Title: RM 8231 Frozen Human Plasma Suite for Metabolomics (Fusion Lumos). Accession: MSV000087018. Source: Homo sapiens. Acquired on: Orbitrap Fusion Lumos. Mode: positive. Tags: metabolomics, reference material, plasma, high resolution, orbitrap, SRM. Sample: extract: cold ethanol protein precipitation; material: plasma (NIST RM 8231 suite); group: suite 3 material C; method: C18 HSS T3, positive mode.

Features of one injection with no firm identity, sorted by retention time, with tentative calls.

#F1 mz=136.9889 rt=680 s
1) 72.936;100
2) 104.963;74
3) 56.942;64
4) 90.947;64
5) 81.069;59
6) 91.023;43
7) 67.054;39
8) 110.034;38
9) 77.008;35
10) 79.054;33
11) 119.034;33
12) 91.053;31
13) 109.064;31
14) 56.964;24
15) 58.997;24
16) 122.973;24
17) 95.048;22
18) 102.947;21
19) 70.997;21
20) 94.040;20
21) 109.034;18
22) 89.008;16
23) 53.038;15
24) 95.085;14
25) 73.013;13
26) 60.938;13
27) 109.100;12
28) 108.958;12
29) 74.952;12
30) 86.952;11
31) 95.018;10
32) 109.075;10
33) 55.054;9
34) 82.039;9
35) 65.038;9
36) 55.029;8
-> Probably not a sample metabolite as such: iron adduct ion, FeC2H9O3+.

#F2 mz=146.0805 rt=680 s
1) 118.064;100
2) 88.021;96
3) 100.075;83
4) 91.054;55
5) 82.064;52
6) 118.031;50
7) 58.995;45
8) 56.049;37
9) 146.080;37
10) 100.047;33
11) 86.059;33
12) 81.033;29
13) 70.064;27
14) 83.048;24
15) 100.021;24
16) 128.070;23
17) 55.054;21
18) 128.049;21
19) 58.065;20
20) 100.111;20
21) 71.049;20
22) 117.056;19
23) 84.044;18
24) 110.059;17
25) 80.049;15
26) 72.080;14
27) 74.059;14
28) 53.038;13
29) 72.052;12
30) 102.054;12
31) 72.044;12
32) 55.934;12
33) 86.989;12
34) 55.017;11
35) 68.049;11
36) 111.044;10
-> Ion formula probably C6H12NO3+.
Peak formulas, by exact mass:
146.080 = C6H12NO3+ precursor
128.070 = C6H10NO2+ (loss of H2O)
111.044 = C6H7O2+ (loss of H2O + NH3)
110.059 = C6H8NO+ (loss of 2 H2O)
102.054 = C4H8NO2+ (loss of C2H4O)
100.075 = C5H10NO+ (loss of CH2O2)
86.059 = C4H8NO+ (loss of C2H4O2)
84.044 = C4H6NO+ (loss of C2H6O2)
83.048 = C5H7O+ (loss of CH5NO2)
82.064 = C5H8N+ (loss of CH2O2 + H2O)
81.033 = C5H5O+ (loss of CH7NO2)
80.049 = C5H6N+ (loss of CH6O3)
74.059 = C3H8NO+ (loss of C3H4O2)
72.080 = C4H10N+ (loss of C2H2O3)
72.044 = C3H6NO+ (loss of C3H6O2)
71.049 = C4H7O+ (loss of C2H5NO2)
70.064 = C4H8N+ (loss of C2H4O3)
68.049 = C4H6N+ (loss of C2H6O3)
58.065 = C3H8N+ (loss of C3H4O3)
56.049 = C3H6N+ (loss of C3H6O3)
55.054 = C4H7+ (loss of C2H5NO3)
55.017 = C3H3O+ (loss of C3H9NO2)
53.038 = C4H5+ (loss of C2H7NO3)

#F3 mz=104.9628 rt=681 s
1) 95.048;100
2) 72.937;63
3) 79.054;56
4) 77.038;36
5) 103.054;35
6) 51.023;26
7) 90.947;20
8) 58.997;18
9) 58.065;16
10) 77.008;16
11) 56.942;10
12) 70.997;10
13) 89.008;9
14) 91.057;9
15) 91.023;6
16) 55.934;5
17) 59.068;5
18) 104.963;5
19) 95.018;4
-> Losses from the precursor: CH4O to 72.937. No formula scored well. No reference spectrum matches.

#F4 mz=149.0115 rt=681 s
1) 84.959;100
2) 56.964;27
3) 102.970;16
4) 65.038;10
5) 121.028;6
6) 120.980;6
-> Probably not a sample metabolite as such: calcium adduct ion, CaC3H9O4+. This scan alone may not settle the call.

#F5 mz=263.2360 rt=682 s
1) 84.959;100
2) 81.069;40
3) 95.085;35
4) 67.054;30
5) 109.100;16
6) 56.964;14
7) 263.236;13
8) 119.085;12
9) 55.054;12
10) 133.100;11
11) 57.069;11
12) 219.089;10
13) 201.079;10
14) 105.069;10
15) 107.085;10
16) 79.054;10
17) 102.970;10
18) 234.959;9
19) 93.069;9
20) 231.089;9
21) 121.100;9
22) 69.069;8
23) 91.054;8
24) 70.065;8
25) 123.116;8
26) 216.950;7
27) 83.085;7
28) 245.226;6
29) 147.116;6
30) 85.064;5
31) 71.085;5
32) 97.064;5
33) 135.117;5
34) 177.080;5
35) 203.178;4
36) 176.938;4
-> Composition C18H31O+; not identified further.
Peak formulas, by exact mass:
263.236 = C18H31O+ precursor
203.178 = C15H23+ (loss of C3H8O)
147.116 = C11H15+
135.117 = C10H15+
133.100 = C10H13+
123.116 = C9H15+
121.100 = C9H13+
119.085 = C9H11+
109.100 = C8H13+
107.085 = C8H11+
105.069 = C8H9+
97.064 = C6H9O+
95.085 = C7H11+
93.069 = C7H9+
91.054 = C7H7+
85.064 = C5H9O+
83.085 = C6H11+
81.069 = C6H9+
79.054 = C6H7+
71.085 = C5H11+
69.069 = C5H9+
67.054 = C5H7+
57.069 = C4H9+
55.054 = C4H7+

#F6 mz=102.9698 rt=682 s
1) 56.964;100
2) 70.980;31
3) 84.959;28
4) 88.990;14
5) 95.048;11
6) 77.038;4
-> Probably not a sample metabolite as such: calcium adduct ion, CaCH3O3+.

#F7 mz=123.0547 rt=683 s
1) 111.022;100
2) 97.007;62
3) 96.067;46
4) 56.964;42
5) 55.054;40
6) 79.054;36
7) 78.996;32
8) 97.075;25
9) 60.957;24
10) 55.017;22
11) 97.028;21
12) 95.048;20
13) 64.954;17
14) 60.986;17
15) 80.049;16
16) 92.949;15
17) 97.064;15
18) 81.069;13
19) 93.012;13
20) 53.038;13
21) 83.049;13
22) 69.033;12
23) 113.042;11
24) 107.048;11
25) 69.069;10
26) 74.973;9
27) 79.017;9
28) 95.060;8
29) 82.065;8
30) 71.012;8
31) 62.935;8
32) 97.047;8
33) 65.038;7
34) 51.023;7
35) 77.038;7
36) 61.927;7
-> Ion formula probably C6H7N2O+. This scan alone may not settle the call. Much of the strong signal is not assigned to this ion.

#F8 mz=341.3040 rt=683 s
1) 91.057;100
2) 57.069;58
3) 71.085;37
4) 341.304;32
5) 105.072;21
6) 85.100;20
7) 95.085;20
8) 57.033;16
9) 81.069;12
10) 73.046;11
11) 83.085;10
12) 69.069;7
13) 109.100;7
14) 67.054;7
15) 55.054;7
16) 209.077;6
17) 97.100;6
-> Composition C21H41O3+; not identified further.
Peak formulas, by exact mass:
341.304 = C21H41O3+ precursor
109.100 = C8H13+
97.100 = C7H13+
95.085 = C7H11+
85.100 = C6H13+
83.085 = C6H11+
81.069 = C6H9+
71.085 = C5H11+
69.069 = C5H9+
67.054 = C5H7+
57.069 = C4H9+
57.033 = C3H5O+
55.054 = C4H7+

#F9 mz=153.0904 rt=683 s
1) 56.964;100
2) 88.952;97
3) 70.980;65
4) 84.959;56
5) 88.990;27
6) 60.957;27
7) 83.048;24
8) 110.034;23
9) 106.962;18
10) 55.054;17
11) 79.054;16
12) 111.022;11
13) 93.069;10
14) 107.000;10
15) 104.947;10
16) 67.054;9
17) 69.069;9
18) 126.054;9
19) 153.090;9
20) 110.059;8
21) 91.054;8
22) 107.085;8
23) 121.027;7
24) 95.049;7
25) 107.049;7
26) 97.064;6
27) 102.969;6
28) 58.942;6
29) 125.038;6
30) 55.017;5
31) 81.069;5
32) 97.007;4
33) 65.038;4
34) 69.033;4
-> Ion C9H13O2+, likely [M+H]+ of C9H12O2; structure open. Much of the strong signal is not assigned to this ion.

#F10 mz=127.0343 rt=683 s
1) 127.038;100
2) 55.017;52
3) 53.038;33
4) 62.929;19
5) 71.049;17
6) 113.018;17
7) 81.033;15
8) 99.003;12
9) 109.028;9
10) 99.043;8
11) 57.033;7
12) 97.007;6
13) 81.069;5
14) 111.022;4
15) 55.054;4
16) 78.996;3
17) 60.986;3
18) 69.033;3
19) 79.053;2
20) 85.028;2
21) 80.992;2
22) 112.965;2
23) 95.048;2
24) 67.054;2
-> Losses from the precursor: C2H4 to 99.003. Low-mass fragments fit 71.049 C4H7O+, 57.033 C3H5O+, 55.054 C4H7+. No formula scored well. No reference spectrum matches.

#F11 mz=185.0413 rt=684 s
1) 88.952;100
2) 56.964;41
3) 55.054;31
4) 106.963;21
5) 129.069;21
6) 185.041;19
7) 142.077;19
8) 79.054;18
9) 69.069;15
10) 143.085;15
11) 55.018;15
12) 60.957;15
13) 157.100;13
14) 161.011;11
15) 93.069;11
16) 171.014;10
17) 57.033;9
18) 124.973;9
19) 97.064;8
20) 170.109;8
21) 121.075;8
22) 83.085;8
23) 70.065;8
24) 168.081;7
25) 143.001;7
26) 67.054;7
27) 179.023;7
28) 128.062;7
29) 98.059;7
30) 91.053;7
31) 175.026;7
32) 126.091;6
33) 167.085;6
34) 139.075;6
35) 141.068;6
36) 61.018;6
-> Ion formula probably C6H10NaO5+. The call may need more than this one scan. Much of the strong signal is not assigned to this ion.

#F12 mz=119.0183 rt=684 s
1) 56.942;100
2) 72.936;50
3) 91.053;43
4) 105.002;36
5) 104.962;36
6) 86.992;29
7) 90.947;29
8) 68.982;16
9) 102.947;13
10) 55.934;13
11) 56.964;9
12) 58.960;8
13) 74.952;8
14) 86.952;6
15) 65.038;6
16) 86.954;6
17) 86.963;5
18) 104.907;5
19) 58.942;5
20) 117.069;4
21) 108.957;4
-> Likely inorganic or metal-containing ion.

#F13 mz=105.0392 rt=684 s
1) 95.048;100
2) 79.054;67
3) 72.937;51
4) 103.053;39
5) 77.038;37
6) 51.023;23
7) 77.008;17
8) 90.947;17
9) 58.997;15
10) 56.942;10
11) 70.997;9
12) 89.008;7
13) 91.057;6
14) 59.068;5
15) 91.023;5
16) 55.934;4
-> Losses from the precursor: C2H4 to 77.008, C2H6O to 58.997. No formula scored well. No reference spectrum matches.

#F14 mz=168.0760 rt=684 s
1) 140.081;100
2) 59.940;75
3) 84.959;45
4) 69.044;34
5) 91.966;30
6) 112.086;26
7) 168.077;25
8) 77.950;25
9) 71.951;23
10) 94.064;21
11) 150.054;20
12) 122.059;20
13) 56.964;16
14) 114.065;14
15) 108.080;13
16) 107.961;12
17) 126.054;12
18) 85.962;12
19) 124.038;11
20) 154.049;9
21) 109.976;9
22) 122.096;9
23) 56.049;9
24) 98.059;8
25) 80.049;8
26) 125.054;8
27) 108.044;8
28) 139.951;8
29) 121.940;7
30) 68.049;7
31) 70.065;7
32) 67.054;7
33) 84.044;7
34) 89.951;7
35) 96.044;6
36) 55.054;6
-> Ion formula probably C7H10N3O2+.

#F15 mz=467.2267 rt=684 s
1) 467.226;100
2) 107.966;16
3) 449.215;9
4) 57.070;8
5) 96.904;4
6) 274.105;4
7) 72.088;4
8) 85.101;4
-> Losses from the precursor: H2O to 449.215. Low-mass fragments fit 85.101 C6H13+, 57.070 C4H9+. No formula scored well. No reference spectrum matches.

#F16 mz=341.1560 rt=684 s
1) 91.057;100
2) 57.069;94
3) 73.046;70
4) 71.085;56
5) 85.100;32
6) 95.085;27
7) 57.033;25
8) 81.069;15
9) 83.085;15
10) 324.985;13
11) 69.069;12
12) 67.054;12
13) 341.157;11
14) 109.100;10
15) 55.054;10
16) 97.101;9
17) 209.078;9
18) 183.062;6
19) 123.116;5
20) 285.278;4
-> Ion formula probably C15H26NaO7+. The call may need more than this one scan.
Peak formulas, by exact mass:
341.157 = C15H26NaO7+ precursor
209.078 = C9H14NaO4+
183.062 = C7H12NaO4+
123.116 = C9H15+
109.100 = C8H13+
97.101 = C7H13+
95.085 = C7H11+
85.100 = C6H13+
83.085 = C6H11+
81.069 = C6H9+
71.085 = C5H11+
69.069 = C5H9+
67.054 = C5H7+
57.069 = C4H9+
57.033 = C3H5O+
55.054 = C4H7+
